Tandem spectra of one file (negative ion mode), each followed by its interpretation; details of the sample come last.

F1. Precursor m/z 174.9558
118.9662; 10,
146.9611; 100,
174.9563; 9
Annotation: Probably not a sample metabolite as such: calcium adduct ion, CaC3H3O6-. Confidence 0.89. RT = 835 s CE 30.

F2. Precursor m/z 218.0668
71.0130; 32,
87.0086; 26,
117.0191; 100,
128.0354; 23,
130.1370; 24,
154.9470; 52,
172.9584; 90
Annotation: By mass alone: 128.0354 C5H6NO3-, 117.0191 C4H5O4-, 87.0086 C3H3O3-. No confident formula. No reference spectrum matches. RT = 822 s CE 30.

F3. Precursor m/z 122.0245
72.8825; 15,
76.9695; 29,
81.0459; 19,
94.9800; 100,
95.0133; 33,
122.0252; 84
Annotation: By mass alone: 95.0133 C5H3O2-. No confident formula. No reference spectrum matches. RT = 831 s CE 30.

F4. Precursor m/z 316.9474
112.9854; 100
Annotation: Probably not a sample metabolite as such: salt cluster ion, C5HO6F6Na2-. Confidence 0.95. RT = 832 s CE 30.

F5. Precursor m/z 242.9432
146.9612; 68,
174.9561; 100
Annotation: Reads as inorganic or metal-containing ion. Confidence 0.80. RT = 830 s CE 30.

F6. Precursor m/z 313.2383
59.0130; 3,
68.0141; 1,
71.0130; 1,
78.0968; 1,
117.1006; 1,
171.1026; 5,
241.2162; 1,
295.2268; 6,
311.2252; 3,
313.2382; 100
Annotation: By mass alone: 171.1026 C9H15O3-, 68.0141 C3H2NO-. No confident formula. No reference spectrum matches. RT = 827 s CE 30.

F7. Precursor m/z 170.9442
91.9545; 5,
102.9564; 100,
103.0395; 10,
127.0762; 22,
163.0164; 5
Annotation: No confident formula. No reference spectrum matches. RT = 825 s CE 30.

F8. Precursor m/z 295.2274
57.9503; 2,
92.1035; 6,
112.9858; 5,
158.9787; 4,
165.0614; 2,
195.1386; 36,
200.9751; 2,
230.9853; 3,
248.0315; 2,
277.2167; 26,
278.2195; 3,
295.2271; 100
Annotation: No confident formula. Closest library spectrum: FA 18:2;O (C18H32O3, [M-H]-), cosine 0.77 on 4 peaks; too weak to name it. RT = 819 s CE 30.

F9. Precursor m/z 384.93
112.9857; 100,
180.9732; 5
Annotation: Reads as inorganic or metal-containing ion. Confidence 0.80. RT = 828 s CE 30.

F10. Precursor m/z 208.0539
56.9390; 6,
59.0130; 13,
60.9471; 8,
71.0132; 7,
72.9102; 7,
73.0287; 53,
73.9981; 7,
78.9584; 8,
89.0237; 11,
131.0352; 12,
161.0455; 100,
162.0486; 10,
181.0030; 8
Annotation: By mass alone: 131.0352 C5H7O4-. No confident formula. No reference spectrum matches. RT = 819 s CE 30.

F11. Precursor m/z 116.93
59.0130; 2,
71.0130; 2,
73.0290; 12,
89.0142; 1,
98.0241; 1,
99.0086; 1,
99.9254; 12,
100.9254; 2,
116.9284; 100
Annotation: No confident formula. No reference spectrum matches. RT = 824 s CE 30.

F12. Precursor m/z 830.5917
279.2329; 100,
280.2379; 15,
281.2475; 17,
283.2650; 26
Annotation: No confident formula. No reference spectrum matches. RT = 831 s CE 30.

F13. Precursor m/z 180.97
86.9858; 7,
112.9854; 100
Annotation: Reads as inorganic or metal-containing ion. Confidence 0.80. RT = 827 s CE 30.

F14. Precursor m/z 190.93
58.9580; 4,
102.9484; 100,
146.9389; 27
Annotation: Reads as inorganic or metal-containing ion. Confidence 0.80. RT = 828 s CE 30.

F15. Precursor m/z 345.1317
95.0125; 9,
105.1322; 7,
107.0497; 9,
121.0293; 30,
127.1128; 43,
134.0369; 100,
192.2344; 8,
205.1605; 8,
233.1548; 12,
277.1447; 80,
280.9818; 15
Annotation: By mass alone: 127.1128 C8H15O-, 107.0497 C7H7O-. No confident formula. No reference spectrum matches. RT = 822 s CE 30.

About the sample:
Sample origin: Zea mays
Mass spectrometer: Thermo Q Exactive Orbitrap
Study design: Maize plants were grown under different temperature regimes (normal, hot day, hot day and hot night). Developing kernels were sampled at several days after pollination.
Preparation in this study: Reversed phase LC on ACE Excel 2 C18-PFP column (100 x 2.1 mm, 2 um), Thermo Q Exactive Orbitrap, positive and negative mode.
Method: negative mode
Treatment: control temperature (normal day / normal night)
Material: Maize kernel
Time: 16 days after pollination
Study: 2014 Biotron Experiment Metabolites
